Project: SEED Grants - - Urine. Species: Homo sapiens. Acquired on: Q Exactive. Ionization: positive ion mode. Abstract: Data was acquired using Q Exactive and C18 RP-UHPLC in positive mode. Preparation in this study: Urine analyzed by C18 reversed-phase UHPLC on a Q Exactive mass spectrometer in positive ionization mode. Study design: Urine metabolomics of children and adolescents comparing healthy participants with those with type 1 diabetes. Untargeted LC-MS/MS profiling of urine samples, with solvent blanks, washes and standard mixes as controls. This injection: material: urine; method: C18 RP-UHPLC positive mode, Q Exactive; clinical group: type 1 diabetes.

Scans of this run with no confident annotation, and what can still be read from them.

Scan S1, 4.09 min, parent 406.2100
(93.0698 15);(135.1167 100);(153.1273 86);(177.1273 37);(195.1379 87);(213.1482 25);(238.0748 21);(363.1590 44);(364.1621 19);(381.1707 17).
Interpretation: Small ions: 153.1273 C10H17O+, 135.1167 C10H15+, 93.0698 C7H9+.

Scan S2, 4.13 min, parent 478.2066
(81.0700 8) <C6H9+>;(95.0855 15) <C7H11+>;(109.1011 8) <C8H13+>;(113.0959 7) <C7H13O+>;(121.1011 8) <C9H13+>;(123.0439 8) <C7H7O2+>;(133.1008 7) <C10H13+>;(249.1845 18) <C16H25O2+>;(302.1741 100) <C18H24NO3+>;(303.1778 7).
Interpretation: Tentative composition C24H32NO9+. This scan alone may not settle the call. (p = 0.64)

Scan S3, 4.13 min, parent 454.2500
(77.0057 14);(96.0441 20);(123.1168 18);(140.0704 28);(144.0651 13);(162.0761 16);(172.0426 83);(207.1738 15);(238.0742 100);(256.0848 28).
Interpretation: Small ions: 162.0761 C6H12NO4+, 144.0651 C6H10NO3+, 140.0704 C7H10NO2+, 123.1168 C9H15+.

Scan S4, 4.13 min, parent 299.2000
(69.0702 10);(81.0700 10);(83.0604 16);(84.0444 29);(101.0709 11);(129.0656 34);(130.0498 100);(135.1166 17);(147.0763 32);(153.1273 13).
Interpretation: Small ions: 153.1273 C10H17O+, 135.1166 C10H15+, 84.0444 C4H6NO+, 83.0604 C4H7N2+, 81.0700 C6H9+, 69.0702 C5H9+.

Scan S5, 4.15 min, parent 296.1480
(55.0547 34) <C4H7+>;(61.0400 77);(79.0543 78) <C6H7+>;(81.0700 31) <C6H9+>;(93.0698 100) <C7H9+>;(95.0854 30) <C7H11+>;(107.0854 24) <C8H11+>;(121.1011 39) <C9H13+>;(130.0496 24) <C5H8NO3+>;(131.0853 32) <C10H11+>.
Interpretation: C15H22NO5+; most likely C15H21NO5 as [M+H]+. No structure assigned. Class: Carboxylic acids and derivatives. (p = 0.87)

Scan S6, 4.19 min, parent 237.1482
(61.0400 100);(81.0699 21) <C6H9+>;(83.0856 25) <C6H11+>;(95.0854 26) <C7H11+>;(152.1071 20);(177.1272 38) <C12H17O+ (C2H4O2 lost)>;(180.1013 16);(191.1431 17) <C13H19O+ (CH2O2 lost)>;(219.1377 23) <C14H19O2+ (H2O lost)>;(237.1486 21) <C14H21O3+ (precursor)>.
Interpretation: The ion is C14H21O3+. Possibly formed in the source. (p = 0.99)

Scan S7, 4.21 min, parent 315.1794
(57.0703 9) <C4H9+>;(69.0701 10) <C5H9+>;(81.0699 8) <C6H9+>;(83.0856 48) <C6H11+>;(85.0284 100) <C4H5O2+>;(86.0317 7);(141.0181 7) <C6H5O4+>;(153.1273 7) <C10H17O+>;(159.0287 19) <C6H7O5+>;(255.1587 12) <C14H23O4+ (C2H4O2 lost)>.
Interpretation: Tentative composition C16H27O6+. (p = 0.80)

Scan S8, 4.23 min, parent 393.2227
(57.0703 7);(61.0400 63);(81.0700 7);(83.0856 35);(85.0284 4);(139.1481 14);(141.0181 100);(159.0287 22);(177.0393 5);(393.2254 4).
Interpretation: Small ions: 159.0287 C6H7O5+, 139.1481 C10H19+, 83.0856 C6H11+, 81.0700 C6H9+, 57.0703 C4H9+.

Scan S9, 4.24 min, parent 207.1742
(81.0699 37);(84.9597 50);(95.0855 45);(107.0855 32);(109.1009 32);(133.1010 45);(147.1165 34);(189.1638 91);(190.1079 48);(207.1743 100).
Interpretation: Precursor loses H2O to 189.1638. Small ions: 147.1165 C11H15+, 133.1010 C10H13+, 109.1009 C8H13+, 107.0855 C8H11+, 95.0855 C7H11+, 81.0699 C6H9+.

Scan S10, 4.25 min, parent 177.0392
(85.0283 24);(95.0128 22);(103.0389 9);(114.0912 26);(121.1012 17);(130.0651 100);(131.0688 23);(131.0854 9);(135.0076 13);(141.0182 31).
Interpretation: C6H9O6+; most likely C6H8O6 as [M+H]+. No structure assigned. Much of the strong signal is not assigned to this ion.

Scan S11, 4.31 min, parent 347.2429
(81.0698 32) <C6H9+>;(85.0285 29) <C4H5O2+>;(93.0698 22) <C7H9+>;(95.0854 32) <C7H11+>;(109.1011 23) <C8H13+>;(119.0854 20) <C9H11+>;(121.1013 23) <C9H13+>;(234.1487 28);(275.1999 70) <C18H27O2+ (H8O4 lost)>;(293.2105 100) <C18H29O3+ (3 H2O lost)>.
Interpretation: C18H35O6+; most likely C18H34O6 as [M+H]+. No structure assigned. Class: Fatty Acyls. (p = 0.96).
Candidates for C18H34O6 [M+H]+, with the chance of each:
- Phloionic acid, O=C(O)CCCCCCCC(O)C(O)CCCCCCCC(=O)O: 30%
- other: 70%

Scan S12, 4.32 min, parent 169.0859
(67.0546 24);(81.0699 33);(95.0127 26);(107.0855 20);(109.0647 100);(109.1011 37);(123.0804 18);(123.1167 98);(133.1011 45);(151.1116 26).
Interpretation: Precursor loses CH2O2 to 123.0804, C2H4O2 to 109.0647. Small ions: 123.0804 C8H11O+, 109.1011 C8H13+, 109.0647 C7H9O+, 107.0855 C8H11+, 95.0127 C5H3O2+, 81.0699 C6H9+, 67.0546 C5H7+.

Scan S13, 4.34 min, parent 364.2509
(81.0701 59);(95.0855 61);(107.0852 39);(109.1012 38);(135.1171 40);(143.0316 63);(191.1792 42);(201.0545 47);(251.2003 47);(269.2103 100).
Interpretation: Small ions: 135.1171 C10H15+, 109.1012 C8H13+, 107.0852 C8H11+, 95.0855 C7H11+, 81.0701 C6H9+.

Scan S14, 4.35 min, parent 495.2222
(81.0700 22) <C6H9+>;(83.0856 19) <C6H11+>;(109.1015 25) <C8H13+>;(115.0755 32) <C6H11O2+>;(133.1011 19) <C10H13+>;(165.0909 100) <C10H13O2+>;(283.1693 20) <C19H23O2+>;(301.1793 27) <C19H25O3+>;(319.1506 28);(319.1891 23) <C19H27O4+>.
Interpretation: Tentative composition C25H35O10+. (p = 0.81)

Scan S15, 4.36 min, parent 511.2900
(81.0700 16) <C6H9+>;(95.0855 11) <C7H11+>;(133.1014 11) <C10H13+>;(141.0181 26) <C6H5O4+>;(159.1169 11) <C12H15+>;(255.2106 11) <C19H27+>;(281.2258 54) <C21H29+>;(299.2362 45) <C21H31O+>;(317.2469 11) <C21H33O2+>;(335.2189 100).
Interpretation: C27H43O9+; most likely C27H42O9 as [M+H]+. No structure assigned. Class: Steroids and steroid derivatives. (p = 0.93)

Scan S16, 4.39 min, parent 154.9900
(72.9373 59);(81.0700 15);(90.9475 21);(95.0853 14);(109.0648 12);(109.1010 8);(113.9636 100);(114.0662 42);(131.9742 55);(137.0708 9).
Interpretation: Reads as iron adduct ion (FeC4H7N2O+). (p = 0.89)

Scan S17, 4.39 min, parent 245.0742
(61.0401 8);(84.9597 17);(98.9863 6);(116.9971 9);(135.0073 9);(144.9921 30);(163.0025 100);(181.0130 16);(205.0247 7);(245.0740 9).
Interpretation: Not annotated.

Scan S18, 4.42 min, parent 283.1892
(61.0400 100);(93.0700 38) <C7H9+>;(95.0856 29) <C7H11+>;(107.0854 28) <C8H11+>;(163.1479 29) <C12H19+>;(187.1481 26) <C14H19+ (C2H8O4 lost)>;(205.1585 66) <C14H21O+ (C2H6O3 lost)>;(219.1744 45) <C15H23O+ (CH2O2 + H2O lost)>;(247.1689 53) <C16H23O2+ (2 H2O lost)>;(265.1797 91) <C16H25O3+ (H2O lost)>.
Interpretation: C16H27O4+; most likely C16H26O4 as [M+H]+. No structure assigned. (p = 0.92)

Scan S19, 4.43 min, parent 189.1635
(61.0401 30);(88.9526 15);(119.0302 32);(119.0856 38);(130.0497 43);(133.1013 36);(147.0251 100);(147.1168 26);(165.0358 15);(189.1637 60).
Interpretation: The ion is C14H21+. This scan alone may not settle the call. Much of the strong signal is not assigned to this ion.

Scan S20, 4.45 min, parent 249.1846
(93.0698 47) <C7H9+>;(119.0853 54) <C9H11+>;(121.1012 39) <C9H13+>;(133.1011 36) <C10H13+>;(135.1169 34) <C10H15+>;(165.0548 84);(189.1638 40) <C14H21+ (C2H4O2 lost)>;(207.1013 100);(231.1740 32) <C16H23O+ (H2O lost)>;(249.1839 52) <C16H25O2+ (precursor)>.
Interpretation: The ion is C16H25O2+. (p = 1.00)

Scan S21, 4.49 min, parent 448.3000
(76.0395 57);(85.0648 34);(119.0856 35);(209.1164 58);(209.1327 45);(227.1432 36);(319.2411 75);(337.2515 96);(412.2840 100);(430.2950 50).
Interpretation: Small ions: 119.0856 C9H11+, 85.0648 C5H9O+, 76.0395 C2H6NO2+.

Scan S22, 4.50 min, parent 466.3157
(76.0395 29) <C2H6NO2+>;(158.0812 18) <C7H12NO3+>;(209.1323 27) <C16H17+>;(213.1638 15) <C16H21+>;(227.1432 20) <C16H19O+>;(291.1196 100);(319.2416 40) <C24H31+>;(337.2520 68) <C24H33O+>;(412.2845 98) <C26H38NO3+ (3 H2O lost)>;(430.2952 29) <C26H40NO4+ (2 H2O lost)>.
Interpretation: The ion is C26H44NO6+. Class: Steroids and steroid derivatives. (p = 1.00)

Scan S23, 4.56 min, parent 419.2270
(81.0699 66) <C6H9+>;(83.0856 29) <C6H11+>;(95.0854 98) <C7H11+>;(97.1011 41) <C7H13+>;(109.1011 73) <C8H13+>;(123.1167 55) <C9H15+>;(179.1792 49) <C13H23+>;(189.1637 96) <C14H21+>;(207.1742 100) <C14H23O+>;(225.1848 28) <C14H25O2+>.
Interpretation: C20H35O9+; most likely C20H34O9 as [M+H]+. No structure assigned. (p = 0.86)

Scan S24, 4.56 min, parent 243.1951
(67.0545 40) <C5H7+>;(81.0700 78) <C6H9+>;(95.0854 97) <C7H11+>;(109.1011 51) <C8H13+>;(123.1165 34) <C9H15+>;(132.9695 73);(150.9801 35);(160.9644 83);(178.9748 100);(189.1631 46) <C14H21+ (3 H2O lost)>.
Interpretation: Tentative composition C14H27O3+. (p = 0.83)

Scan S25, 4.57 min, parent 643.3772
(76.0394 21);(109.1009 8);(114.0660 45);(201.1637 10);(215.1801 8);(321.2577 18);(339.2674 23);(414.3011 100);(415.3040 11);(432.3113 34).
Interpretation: Small ions: 114.0660 C4H8N3O+, 109.1009 C8H13+, 76.0394 C2H6NO2+.

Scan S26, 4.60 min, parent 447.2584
(69.0701 51) <C5H9+>;(81.0700 100) <C6H9+>;(95.0856 100) <C7H11+>;(109.1012 55) <C8H13+>;(119.0855 45) <C9H11+>;(121.1011 33) <C9H13+>;(123.1167 52) <C9H15+>;(217.1951 67) <C16H25+>;(235.2058 61) <C16H27O+>;(253.2161 46) <C16H29O2+>.
Interpretation: Tentative composition C22H39O9+. (p = 0.86)

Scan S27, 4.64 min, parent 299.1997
(61.0400 20);(69.0702 20) <C5H9+>;(81.0700 18) <C6H9+>;(130.0497 38);(134.0682 21);(148.0607 20);(203.1064 100) <C13H15O2+ (C7H12 lost)>;(217.1227 71) <C14H17O2+ (C6H10 lost)>;(229.1219 45) <C15H17O2+ (C5H10 lost)>;(299.2005 23) <C20H27O2+ (precursor)>.
Interpretation: Tentative composition C20H27O2+. (p = 0.77)

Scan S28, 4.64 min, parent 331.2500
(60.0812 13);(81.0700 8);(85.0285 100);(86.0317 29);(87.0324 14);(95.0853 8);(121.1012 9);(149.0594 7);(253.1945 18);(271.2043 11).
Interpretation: Small ions: 121.1012 C9H13+, 95.0853 C7H11+, 85.0285 C4H5O2+, 81.0700 C6H9+, 60.0812 C3H10N+.

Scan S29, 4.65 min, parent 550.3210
(76.0395 100) <C2H6NO2+>;(81.0700 35) <C6H9+>;(83.0857 23) <C6H11+>;(95.0855 33) <C7H11+>;(97.1011 25) <C7H13+>;(245.2258 24) <C18H29+>;(263.2366 23) <C18H31O+>;(299.2570 40) <C18H35O3+>;(338.2684 50) <C20H36NO3+>;(356.2796 81) <C20H38NO4+>.
Interpretation: Tentative composition C26H48NO11+. (p = 0.57)

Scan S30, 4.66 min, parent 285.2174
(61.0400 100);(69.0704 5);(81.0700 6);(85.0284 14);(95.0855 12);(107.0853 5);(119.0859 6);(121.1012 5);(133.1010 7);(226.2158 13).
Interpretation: Tentative formulas, best first: C15H29N2O3+ (93% of fragment height). If right, neutral C15H28N2O3, [M+H]+. If C15H29N2O3+: main product ions: 226.2158 C14H28NO+, 133.1010 C10H13+, 121.1012 C9H13+, 119.0859 C9H11+, 107.0853 C8H11+, 95.0855 C7H11+, 85.0284 C4H5O2+, 81.0700 C6H9+, 69.0704 C5H9+.
